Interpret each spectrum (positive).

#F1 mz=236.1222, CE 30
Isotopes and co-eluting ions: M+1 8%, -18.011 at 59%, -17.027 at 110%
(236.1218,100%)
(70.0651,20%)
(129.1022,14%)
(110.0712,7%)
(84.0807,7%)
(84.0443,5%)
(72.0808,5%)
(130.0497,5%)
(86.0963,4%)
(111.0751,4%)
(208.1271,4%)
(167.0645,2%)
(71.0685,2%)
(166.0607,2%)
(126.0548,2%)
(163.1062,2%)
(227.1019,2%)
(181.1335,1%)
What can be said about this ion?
[M+H]+ of C11H14N4O2; best candidate, uncertain: Cyclo(his-pro), O=C1C(Cc2cnc[nH]2)N=C(O)C2CCCN12. The selected precursor is its M+1 isotope peak. Elutes at 43 s.

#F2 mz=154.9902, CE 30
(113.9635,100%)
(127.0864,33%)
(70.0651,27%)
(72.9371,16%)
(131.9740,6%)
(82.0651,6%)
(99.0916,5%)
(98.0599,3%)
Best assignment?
Reads as iron adduct ion (FeC4H7N2O+). The spectrum may be mixed. Elutes at 82 s.

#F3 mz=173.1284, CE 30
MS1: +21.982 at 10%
(72.0808,100%) C4H10N+
(129.1022,67%) C6H13N2O+ (loss of C2H4O)
(131.9298,42%)
(84.0808,33%) C5H10N+ (loss of C3H7NO2)
(86.0965,20%) C5H12N+ (loss of C3H5NO2)
(128.1072,16%) C7H14NO+ (loss of CH3NO)
(116.0707,13%) C5H10NO2+ (loss of C3H7N)
(149.9401,10%)
(114.9716,9%)
(118.0863,9%) C5H12NO2+ (loss of C3H5N)
(70.0651,8%) C4H8N+
(173.1293,5%) C8H17N2O2+ precursor
(73.0842,5%)
(55.0542,5%) C4H7+
(149.9609,5%)
(90.9033,5%)
(87.0553,5%) C3H7N2O+ (loss of C5H10O)
(127.0868,4%) C6H11N2O+ (loss of C2H6O)
What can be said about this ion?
C8H17N2O2+; most likely C8H16N2O2 as [M+H]+. No structure assigned. Elutes at 76 s.

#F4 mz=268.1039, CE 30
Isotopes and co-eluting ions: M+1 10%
(136.0616,100%) C5H6N5+
(268.1042,4%) C10H14N5O4+ precursor
Which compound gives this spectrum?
[M+H]+ of C10H13N5O4; a weak lead is Adenosine, Nc1ncnc2c1ncn2C1OC(CO)C(O)C1O or something close to it. A better scan would help confirm this. Elutes at 64 s.
Ranked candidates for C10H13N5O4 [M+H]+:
  Adenosine, Nc1ncnc2c1ncn2C1OC(CO)C(O)C1O (47%)
  5-[(6-aminopurin-9-yl)methyl]oxolane-2,3,4-triol, Nc1ncnc2c1ncn2CC1OC(O)C(O)C1O (3%)
  other (50%)

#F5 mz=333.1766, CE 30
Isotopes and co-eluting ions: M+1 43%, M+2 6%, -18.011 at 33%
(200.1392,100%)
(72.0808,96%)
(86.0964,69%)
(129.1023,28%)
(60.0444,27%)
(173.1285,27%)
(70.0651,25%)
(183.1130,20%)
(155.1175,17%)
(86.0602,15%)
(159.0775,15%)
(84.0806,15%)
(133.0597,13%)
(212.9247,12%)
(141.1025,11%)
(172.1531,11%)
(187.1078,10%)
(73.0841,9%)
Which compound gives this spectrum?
Small ions: 173.1285 C8H17N2O2+, 155.1175 C8H15N2O+, 141.1025 C7H13N2O+, 129.1023 C6H13N2O+, 86.0964 C5H12N+, 86.0602 C4H8NO+, 84.0806 C5H10N+, 72.0808 C4H10N+, 70.0651 C4H8N+, 60.0444 C2H6NO+. Commonly read as 86.0964 (leucine or isoleucine immonium), 70.0651 (proline immonium), though other structures fit. Elutes at 75 s.

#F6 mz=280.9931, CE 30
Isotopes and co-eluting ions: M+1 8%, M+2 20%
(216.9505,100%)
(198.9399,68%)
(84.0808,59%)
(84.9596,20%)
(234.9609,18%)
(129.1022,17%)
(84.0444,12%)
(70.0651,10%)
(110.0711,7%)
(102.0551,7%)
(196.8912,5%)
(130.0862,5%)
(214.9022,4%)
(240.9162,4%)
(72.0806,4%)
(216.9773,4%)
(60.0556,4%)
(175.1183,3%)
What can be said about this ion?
Small ions: 70.0651 C4H8N+. Elutes at 32 s.

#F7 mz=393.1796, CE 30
(166.0531,100%) C5H12NO3S+
(72.0808,53%) C4H10N+
(265.1220,17%) C10H21N2O4S+
(74.0237,9%) C2H4NO2+
(201.1234,8%) C9H17N2O3+
(70.0651,8%) C4H8N+
(75.0263,7%) C3H7S+
(86.0966,6%) C5H12N+
(173.0558,4%) C6H9N2O4+
(149.0267,4%) C5H9O3S+
(228.1344,4%)
(155.0818,4%)
(159.0766,3%)
(56.0495,3%)
Identity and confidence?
Best ion formula, uncertain: C15H29N4O6S+. Elutes at 71 s.

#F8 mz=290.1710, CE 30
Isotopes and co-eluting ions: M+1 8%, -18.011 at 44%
(143.1178,100%) C7H15N2O+
(72.0808,56%) C4H10N+
(171.1128,26%) C8H15N2O2+
(120.0654,15%) C4H10NO3+
(86.0964,14%) C5H12N+
(173.0917,11%) C7H13N2O3+
(191.1026,9%) C7H15N2O4+ (loss of C5H9NO)
(129.1020,7%) C6H13N2O+
(173.1282,7%) C8H17N2O2+
(201.1227,6%) C9H17N2O3+ (loss of C3H7NO2)
(272.1599,5%) C12H22N3O4+ (loss of H2O)
(74.0599,5%) C3H8NO+
(177.0868,5%) C6H13N2O4+
(70.0650,4%)
(187.1077,3%)
(84.0807,3%)
Annotation?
[M+H]+ of C12H23N3O5; a weak lead is Val-Ala-Thr, CC(NC(=O)C(N)C(C)C)C(=O)NC(C(=O)O)C(C)O or something close to it. Elutes at 67 s.
Ranked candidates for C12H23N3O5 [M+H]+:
  Val-Ala-Thr, CC(NC(=O)C(N)C(C)C)C(=O)NC(C(=O)O)C(C)O (57%)
  Ala-Val-Thr, CC(N)C(=O)NC(C(=O)NC(C(=O)O)C(C)O)C(C)C (3%)
  other (40%)

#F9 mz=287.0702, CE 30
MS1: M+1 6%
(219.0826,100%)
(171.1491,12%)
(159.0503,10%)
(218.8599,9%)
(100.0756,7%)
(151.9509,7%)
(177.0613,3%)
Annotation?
Small ions: 100.0756 C5H10NO+. Elutes at 35 s.

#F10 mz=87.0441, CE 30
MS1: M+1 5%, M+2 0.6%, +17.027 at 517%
(87.0440,100%) C4H7O2+ precursor
(45.0335,18%) C2H5O+ (loss of C2H2O)
(43.0178,14%) C2H3O+ (loss of C2H4O)
(70.0368,3%)
(70.0290,2%)
(44.0495,1%)
(69.0334,1%) C4H5O+ (loss of H2O)
Which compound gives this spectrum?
Composition C4H7O2+; not identified further. Elutes at 37 s.
Ranked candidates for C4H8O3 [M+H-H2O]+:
  3-hydroxybutyric acid, CC(O)CC(=O)O (22%)
  other (78%)

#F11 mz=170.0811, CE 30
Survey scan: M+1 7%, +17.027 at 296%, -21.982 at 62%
(152.0704,100%) C8H10NO2+ (loss of H2O)
(170.0806,35%) C8H12NO3+ precursor
(134.0600,8%) C8H8NO+ (loss of 2 H2O)
(128.9507,4%)
Annotation?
Likely pyridoxine, Cc1ncc(CO)c(CO)c1O (C8H11NO3, [M+H]+). Elutes at 44 s.
Ranked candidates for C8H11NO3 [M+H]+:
  pyridoxine, Cc1ncc(CO)c(CO)c1O (78%)
  other (22%)

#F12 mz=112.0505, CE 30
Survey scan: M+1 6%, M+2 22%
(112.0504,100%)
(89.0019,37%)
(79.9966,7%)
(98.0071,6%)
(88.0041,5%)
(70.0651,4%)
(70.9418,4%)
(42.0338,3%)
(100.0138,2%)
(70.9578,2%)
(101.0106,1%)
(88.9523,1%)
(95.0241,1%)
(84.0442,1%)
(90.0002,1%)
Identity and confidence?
Best ion formula, uncertain: C4H6N3O+. Elutes at 56 s.

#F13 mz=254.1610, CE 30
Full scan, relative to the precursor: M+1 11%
(254.1611,100%) C11H20N5O2+ precursor
(195.1126,74%) C10H15N2O2+ (loss of CH5N3)
(194.1287,12%) C10H16N3O+ (loss of CH4N2O)
(237.1344,7%) C11H17N4O2+ (loss of NH3)
Annotation?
[M+H]+ of C11H19N5O2; a weak lead is Verpacamide A, NC(N)=NCCCC1NC(=O)C2CCCN2C1=O or something close to it. Elutes at 81 s.
Ranked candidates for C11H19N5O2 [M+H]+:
  Verpacamide A, NC(N)=NCCCC1NC(=O)C2CCCN2C1=O (60%)
  other (40%)

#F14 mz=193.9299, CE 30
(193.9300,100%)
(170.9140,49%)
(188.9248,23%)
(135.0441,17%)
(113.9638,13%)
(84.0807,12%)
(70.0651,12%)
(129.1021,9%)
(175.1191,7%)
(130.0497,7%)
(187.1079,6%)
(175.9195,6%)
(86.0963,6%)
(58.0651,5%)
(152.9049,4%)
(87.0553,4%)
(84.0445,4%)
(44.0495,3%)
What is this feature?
No annotation. The spectrum may be mixed. Elutes at 53 s.

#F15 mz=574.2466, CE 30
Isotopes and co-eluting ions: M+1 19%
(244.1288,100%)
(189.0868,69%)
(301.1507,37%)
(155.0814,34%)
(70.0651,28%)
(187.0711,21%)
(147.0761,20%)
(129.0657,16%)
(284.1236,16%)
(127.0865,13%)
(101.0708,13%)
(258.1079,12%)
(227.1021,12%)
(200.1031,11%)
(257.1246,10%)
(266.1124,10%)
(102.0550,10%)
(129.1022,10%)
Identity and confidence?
Tentative formulas, best first: C22H36N7O11+, score 0.45. Small ions: 155.0814 C7H11N2O2+, 147.0761 C5H11N2O3+, 129.1022 C6H13N2O+, 129.0657 C5H9N2O2+, 127.0865 C6H11N2O+, 102.0550 C4H8NO2+, 101.0708 C4H9N2O+, 70.0651 C4H8N+. Commonly read as 70.0651 (proline immonium), though other structures fit. Elutes at 43 s.

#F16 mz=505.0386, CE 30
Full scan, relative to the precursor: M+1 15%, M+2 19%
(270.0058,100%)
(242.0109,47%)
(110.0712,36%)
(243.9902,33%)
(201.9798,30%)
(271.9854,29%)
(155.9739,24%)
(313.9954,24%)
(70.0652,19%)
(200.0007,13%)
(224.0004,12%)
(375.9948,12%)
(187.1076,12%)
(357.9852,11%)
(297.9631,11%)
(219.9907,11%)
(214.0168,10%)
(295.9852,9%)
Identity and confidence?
Small ions: 110.0712 C5H8N3+, 70.0652 C4H8N+. Commonly read as 110.0712 (histidine immonium), 70.0652 (proline immonium), though other structures fit. Elutes at 60 s.

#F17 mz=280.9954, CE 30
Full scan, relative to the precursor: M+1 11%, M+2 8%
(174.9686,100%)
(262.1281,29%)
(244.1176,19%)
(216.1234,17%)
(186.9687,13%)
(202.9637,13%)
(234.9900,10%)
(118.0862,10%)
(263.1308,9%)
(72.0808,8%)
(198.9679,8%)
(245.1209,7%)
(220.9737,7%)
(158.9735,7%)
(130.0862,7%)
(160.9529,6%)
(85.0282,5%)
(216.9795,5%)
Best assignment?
Reads as iron adduct ion (FeC7H13O8+). Elutes at 55 s.

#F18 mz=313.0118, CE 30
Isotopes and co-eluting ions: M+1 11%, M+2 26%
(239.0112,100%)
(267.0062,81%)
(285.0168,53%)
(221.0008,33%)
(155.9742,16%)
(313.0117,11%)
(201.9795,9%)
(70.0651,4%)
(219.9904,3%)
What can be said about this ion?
Precursor loses CO to 285.0168, CH2O2 to 267.0062, C2H2O3 to 239.0112. Elutes at 60 s.

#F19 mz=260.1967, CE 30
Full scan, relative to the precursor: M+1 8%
(147.1127,100%) C6H15N2O2+
(86.0964,55%) C5H12N+
(129.1022,54%) C6H13N2O+
(130.0862,35%) C6H12NO2+
(84.0807,29%) C5H10N+
(260.1964,22%) C12H26N3O3+ precursor
(98.9841,16%)
(127.0865,16%) C6H11N2O+
(70.0651,13%) C4H8N+
(242.1016,10%)
(86.0600,10%) C4H8NO+
(85.0284,7%) C4H5O2+
(155.0814,6%)
(132.0655,6%) C5H10NO3+
(128.0704,5%) C6H10NO2+
(116.0705,5%) C5H10NO2+
(101.1072,4%) C5H13N2+
(84.0443,4%)
Identity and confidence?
C12H26N3O3+; most likely C12H25N3O3 as [M+H]+. No structure assigned. Elutes at 41 s.
Ranked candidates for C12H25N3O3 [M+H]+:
  isoleucyl-lysine, CCC(C)C(N)C(=O)NC(CCCCN)C(=O)O (20%)
  leucyllysine, CC(C)CC(N)C(=O)NC(CCCCN)C(=O)O (12%)
  other (68%)

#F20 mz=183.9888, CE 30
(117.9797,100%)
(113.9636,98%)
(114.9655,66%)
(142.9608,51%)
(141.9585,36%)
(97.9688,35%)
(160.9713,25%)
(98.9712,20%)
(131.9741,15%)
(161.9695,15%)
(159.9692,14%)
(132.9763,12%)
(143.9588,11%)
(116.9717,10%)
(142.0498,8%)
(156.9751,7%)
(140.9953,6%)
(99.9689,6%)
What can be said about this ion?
Reads as inorganic or metal-containing ion. Elutes at 4 s.

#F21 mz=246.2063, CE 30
(246.2062,100%) C13H28NO3+ precursor
(102.0912,61%) C5H12NO+
(101.0709,31%)
(72.0808,30%) C4H10N+
(118.0862,21%) C5H12NO2+
(129.1020,20%)
(86.0964,19%) C5H12N+
(62.0600,15%) C2H8NO+
(129.0658,15%)
(200.1280,14%)
(73.0284,13%) C3H5O2+
(228.1228,11%)
(84.0807,6%) C5H10N+
(123.1166,5%) C9H15+
(143.1174,4%)
(182.1177,4%)
(129.0907,4%) C7H13O2+
(189.1235,4%)
What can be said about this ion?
Best ion formula, uncertain: C13H28NO3+. The spectrum may be mixed. Elutes at 77 s.

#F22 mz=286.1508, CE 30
(86.0601,100%) C4H8NO+
(128.0816,77%) C5H10N3O+
(87.0791,67%)
(70.0651,52%) C4H8N+
(226.1415,43%) C10H18N4O2+•
(286.1521,37%) C11H20N5O4+ precursor
(86.0708,33%) C3H8N3+
(127.0977,31%) C5H11N4+
(111.0554,29%) C5H7N2O+
(72.0807,23%) C4H10N+
(86.0958,22%) C5H12N+
(252.1456,19%)
(113.0708,17%) C5H9N2O+
(112.0867,13%) C5H10N3+
(258.0255,12%)
(140.0817,12%) C6H10N3O+
(141.0661,11%) C6H9N2O2+
(85.0759,10%) C4H9N2+
Best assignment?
C11H20N5O4+; most likely C11H19N5O4 as [M+H]+. No structure assigned. Class: Carboxylic acids and derivatives. Elutes at 71 s.

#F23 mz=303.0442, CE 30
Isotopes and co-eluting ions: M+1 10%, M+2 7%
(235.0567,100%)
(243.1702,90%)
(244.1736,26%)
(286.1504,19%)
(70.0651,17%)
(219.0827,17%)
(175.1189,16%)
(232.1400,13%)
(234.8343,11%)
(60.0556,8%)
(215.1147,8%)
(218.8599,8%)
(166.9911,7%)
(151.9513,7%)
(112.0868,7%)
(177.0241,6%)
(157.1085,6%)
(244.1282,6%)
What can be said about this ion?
Small ions: 70.0651 C4H8N+. Commonly read as 70.0651 (proline immonium), though other structures fit. Elutes at 36 s.

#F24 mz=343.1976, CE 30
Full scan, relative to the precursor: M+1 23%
(244.1291,100%) C10H18N3O4+ (loss of C5H9NO)
(70.0652,72%) C4H8N+
(129.1022,31%) C6H13N2O+
(169.1333,23%) C9H17N2O+
(147.0764,22%) C5H11N2O3+
(195.0764,16%) C9H11N2O3+
(86.0962,14%) C5H12N+
(197.1283,13%) C10H17N2O2+
(127.0866,13%) C6H11N2O+
(72.0807,10%) C4H10N+
(329.1947,8%)
(84.0806,8%) C5H10N+
(330.1960,8%)
(308.1134,6%)
(246.1805,6%) C11H24N3O3+ (loss of C4H3NO2)
(173.0917,5%) C7H13N2O3+
(71.0687,5%)
(155.0813,5%) C7H11N2O2+
Annotation?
C15H27N4O5+; most likely C15H26N4O5 as [M+H]+. No structure assigned. Elutes at 71 s.

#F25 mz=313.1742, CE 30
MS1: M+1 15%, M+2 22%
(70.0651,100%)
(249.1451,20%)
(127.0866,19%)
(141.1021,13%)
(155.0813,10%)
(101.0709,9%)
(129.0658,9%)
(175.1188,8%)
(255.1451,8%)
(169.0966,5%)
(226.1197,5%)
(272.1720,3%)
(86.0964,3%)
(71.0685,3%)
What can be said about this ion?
Small ions: 169.0966 C8H13N2O2+, 155.0813 C7H11N2O2+, 141.1021 C7H13N2O+, 129.0658 C5H9N2O2+, 127.0866 C6H11N2O+, 101.0709 C4H9N2O+, 70.0651 C4H8N+. Commonly read as 70.0651 (proline immonium), though other structures fit. Elutes at 73 s.

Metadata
Source: Lacticaseibacillus casei
MS platform: Thermo Orbitrap Exploris 120
Treatment: hydrogen peroxide oxidative stress
Material: bacterial cells
Method: positive ion mode, reversed phase
Medium: MRS
Genotype: evolved strain
Dose: 1.5 mM
Time: 2 hours
Study: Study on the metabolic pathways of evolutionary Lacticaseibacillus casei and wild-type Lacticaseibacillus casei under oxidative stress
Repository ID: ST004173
